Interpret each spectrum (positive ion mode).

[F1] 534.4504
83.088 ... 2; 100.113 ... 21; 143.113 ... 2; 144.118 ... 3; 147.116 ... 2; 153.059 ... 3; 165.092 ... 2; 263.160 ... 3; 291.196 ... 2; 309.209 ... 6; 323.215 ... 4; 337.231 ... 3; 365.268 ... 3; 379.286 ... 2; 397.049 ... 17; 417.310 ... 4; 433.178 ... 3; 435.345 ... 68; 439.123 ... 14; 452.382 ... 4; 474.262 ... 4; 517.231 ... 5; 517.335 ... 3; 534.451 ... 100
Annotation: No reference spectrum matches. Candidate ion formulas, none certain: C33H60NO4+, score 0.21. Fragments with one fitting formula: 100.113 C6H14N+. tR 4.5 min.

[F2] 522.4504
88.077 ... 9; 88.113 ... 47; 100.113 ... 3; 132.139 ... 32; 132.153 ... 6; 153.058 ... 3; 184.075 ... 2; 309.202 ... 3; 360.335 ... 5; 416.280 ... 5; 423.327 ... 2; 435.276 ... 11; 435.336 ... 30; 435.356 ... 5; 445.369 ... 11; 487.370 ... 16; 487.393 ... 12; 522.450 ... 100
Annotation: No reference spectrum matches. Candidate ion formulas, none certain: C32H60NO4+, score 0.41. Fragments with one fitting formula: 132.139 C7H18NO+, 100.113 C6H14N+, 88.113 C5H14N+. tR 4.5 min.

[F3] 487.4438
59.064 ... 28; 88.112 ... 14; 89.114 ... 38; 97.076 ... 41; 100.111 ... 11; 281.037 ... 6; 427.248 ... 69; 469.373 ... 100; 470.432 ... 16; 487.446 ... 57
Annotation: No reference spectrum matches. Formula: undetermined. Fragments with one fitting formula: 97.076 C5H9N2+, 88.112 C5H14N+. tR 4.6 min.

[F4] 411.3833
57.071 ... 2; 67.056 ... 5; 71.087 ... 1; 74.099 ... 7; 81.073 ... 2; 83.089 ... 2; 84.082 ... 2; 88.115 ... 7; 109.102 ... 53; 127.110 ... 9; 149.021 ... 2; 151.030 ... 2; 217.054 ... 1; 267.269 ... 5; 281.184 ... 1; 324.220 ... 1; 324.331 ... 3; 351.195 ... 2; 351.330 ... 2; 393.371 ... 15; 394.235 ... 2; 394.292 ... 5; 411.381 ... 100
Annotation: Best ion formula, uncertain: C26H51O3+. A better scan would help confirm this. (p = 0.76). tR 4.5 min.
Peak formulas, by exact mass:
  109.102 C8H13+
  267.269 C18H35O+
  393.371 C26H49O2+ loss of H2O
  411.381 C26H51O3+ precursor

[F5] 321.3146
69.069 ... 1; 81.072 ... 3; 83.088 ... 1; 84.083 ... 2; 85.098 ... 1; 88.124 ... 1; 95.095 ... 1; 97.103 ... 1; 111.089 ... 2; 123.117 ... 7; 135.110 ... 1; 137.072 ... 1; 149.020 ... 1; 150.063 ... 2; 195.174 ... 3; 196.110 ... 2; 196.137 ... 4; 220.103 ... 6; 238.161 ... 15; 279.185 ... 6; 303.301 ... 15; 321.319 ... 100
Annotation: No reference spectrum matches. Formula: undetermined. Fragments with one fitting formula: 123.117 C9H15+, 69.069 C5H9+. tR 4.5 min.

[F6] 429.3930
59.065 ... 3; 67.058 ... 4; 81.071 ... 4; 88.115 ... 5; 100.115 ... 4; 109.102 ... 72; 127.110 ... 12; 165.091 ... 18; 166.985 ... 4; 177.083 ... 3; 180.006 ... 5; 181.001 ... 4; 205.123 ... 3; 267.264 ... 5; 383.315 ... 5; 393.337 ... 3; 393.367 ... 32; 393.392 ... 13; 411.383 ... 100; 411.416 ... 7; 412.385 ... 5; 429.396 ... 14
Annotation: Best ion formula, uncertain: C26H53O4+. Another ion of the same compound would help confirm this. (p = 0.55). tR 4.6 min.
Peak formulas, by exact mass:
  109.102 C8H13+
  411.383 C26H51O3+ loss of H2O
  429.396 C26H53O4+ precursor

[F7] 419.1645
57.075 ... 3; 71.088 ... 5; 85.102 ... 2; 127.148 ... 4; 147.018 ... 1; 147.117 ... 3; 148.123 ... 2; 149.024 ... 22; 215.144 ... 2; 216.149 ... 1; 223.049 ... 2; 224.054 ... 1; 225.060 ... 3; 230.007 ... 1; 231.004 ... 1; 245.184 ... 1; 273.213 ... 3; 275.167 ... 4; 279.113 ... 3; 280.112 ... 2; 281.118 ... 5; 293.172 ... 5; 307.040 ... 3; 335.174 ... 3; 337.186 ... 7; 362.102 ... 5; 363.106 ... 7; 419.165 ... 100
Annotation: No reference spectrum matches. Formula: undetermined. Fragments with one fitting formula: 147.117 C11H15+, 127.148 C9H19+, 85.102 C6H13+. tR 4.5 min.

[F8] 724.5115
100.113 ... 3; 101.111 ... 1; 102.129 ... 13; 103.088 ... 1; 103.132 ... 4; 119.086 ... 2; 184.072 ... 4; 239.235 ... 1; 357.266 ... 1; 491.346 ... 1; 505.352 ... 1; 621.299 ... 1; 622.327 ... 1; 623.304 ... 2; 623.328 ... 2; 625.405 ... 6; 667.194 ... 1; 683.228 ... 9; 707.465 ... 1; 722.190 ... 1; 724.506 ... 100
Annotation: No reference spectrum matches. Formula: undetermined. Fragments with one fitting formula: 119.086 C9H11+, 103.088 C4H11N2O+, 102.129 C6H16N+, 100.113 C6H14N+. tR 4.6 min.

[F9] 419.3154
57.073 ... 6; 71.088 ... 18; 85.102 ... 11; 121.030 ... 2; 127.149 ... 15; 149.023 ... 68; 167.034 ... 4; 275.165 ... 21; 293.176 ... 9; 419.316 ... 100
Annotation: Likely Diisononyl phthalate, CC(C)CCCCCCOC(=O)c1ccccc1C(=O)OCCCCCCC(C)C or a close isomer (C26H42O4, [M+H]+). (p = 0.76). tR 4.8 min.
Possible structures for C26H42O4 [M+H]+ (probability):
  Diisononyl phthalate, CC(C)CCCCCCOC(=O)c1ccccc1C(=O)OCCCCCCC(C)C: 0.76
  Bis(3,5,5-trimethylhexyl) phthalate, CC(CCOC(=O)c1ccccc1C(=O)OCCC(C)CC(C)(C)C)CC(C)(C)C: 0.08
  something else: 0.16
Peak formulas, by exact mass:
  85.102 C6H13+
  127.149 C9H19+
  149.023 C8H5O3+
  167.034 C8H7O4+
  275.165 C17H23O3+
  293.176 C17H25O4+
  419.316 C26H43O4+ precursor

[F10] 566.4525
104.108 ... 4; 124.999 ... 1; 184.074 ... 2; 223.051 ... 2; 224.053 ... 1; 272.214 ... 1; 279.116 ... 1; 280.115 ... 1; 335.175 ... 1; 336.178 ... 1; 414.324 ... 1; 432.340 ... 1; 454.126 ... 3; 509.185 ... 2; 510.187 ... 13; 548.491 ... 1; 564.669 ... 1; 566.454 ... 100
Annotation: Best ion formula, uncertain: C30H65NO6P+. tR 4.6 min.

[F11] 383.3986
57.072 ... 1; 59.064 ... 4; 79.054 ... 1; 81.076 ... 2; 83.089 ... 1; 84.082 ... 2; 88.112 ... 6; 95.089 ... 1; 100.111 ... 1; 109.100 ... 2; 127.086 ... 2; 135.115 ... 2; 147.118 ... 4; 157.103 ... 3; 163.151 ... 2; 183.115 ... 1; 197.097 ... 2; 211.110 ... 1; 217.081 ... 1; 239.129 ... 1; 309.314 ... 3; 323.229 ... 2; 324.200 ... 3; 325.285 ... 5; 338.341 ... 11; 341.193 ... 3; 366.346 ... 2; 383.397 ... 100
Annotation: Ion formula C24H51N2O+; adduct and structure open. A better scan would help confirm this. tR 4.5 min.

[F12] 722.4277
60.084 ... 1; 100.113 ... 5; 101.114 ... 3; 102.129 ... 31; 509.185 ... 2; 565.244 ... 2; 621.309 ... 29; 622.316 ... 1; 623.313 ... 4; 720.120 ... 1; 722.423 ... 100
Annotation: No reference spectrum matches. Formula: undetermined. Fragments with one fitting formula: 102.129 C6H16N+, 100.113 C6H14N+. tR 4.7 min.

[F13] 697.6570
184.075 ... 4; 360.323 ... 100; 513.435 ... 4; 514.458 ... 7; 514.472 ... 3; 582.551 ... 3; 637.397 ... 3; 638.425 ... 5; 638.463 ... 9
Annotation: Best ion formula, uncertain: C44H86N2NaO2+. (p = 0.89). tR 4.5 min.
Peak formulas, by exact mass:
  360.323 C22H43NNaO+
  514.458 C32H61NNaO2+

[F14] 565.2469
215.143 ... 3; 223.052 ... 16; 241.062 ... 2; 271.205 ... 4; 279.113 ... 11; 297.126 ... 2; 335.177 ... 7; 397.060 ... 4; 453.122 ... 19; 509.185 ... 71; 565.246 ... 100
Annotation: Best ion formula, uncertain: C29H43O7P2+. (p = 0.58). tR 4.7 min.
Peak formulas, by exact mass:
  215.143 C15H19O+
  223.052 C11H12O3P+
  271.205 C19H27O+
  279.113 C8H25O6P2+
  397.060 C17H19O7P2+
  453.122 C21H27O7P2+
  509.185 C25H35O7P2+ loss of C4H8
  565.246 C29H43O7P2+ precursor

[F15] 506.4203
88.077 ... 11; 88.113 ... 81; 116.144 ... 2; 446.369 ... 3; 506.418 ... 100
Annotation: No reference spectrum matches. Formula: undetermined. Fragments with one fitting formula: 88.113 C5H14N+. tR 4.8 min.

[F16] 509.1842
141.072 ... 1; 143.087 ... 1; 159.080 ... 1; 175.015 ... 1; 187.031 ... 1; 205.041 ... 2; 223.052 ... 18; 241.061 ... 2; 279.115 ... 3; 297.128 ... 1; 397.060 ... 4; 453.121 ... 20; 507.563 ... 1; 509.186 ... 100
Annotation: Likely metal adduct ion. (p = 0.66). tR 4.7 min.

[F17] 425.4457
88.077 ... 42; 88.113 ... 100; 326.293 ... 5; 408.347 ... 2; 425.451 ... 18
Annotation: Best ion formula, uncertain: C27H57N2O+. A better scan would help confirm this. (p = 0.80). tR 4.5 min.
Peak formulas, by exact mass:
  88.113 C5H14N+
  425.451 C27H57N2O+ precursor

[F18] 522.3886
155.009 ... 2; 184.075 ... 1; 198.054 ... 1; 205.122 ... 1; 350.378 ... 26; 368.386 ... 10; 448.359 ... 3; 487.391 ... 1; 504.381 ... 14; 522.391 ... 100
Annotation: A weak lead: LPE O-22:1, C27H56NO6P, [M+H]+. (p = 0.91). tR 4.7 min.
Peak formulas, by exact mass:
  350.378 C24H48N+
  448.359 C24H51NO4P+ loss of C3H6O2
  504.381 C27H55NO5P+ loss of H2O
  522.391 C27H57NO6P+ precursor

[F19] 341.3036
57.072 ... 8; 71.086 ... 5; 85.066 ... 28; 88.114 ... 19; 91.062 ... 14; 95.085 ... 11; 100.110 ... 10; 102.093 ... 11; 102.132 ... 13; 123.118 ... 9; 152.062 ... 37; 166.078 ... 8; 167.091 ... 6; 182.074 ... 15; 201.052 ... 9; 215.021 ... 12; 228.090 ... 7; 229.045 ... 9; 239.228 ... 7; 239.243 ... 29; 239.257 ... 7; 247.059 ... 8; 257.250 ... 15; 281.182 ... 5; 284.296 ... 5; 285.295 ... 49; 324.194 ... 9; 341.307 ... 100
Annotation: Best ion formula, uncertain: C21H41O3+. tR 4.6 min.

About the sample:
Organism: Homo sapiens
Sample: clinical group: healthy control; method: reversed-phase LC-MS, positive mode, QTOF; material: plasma; treatment: peak exercise
Dataset: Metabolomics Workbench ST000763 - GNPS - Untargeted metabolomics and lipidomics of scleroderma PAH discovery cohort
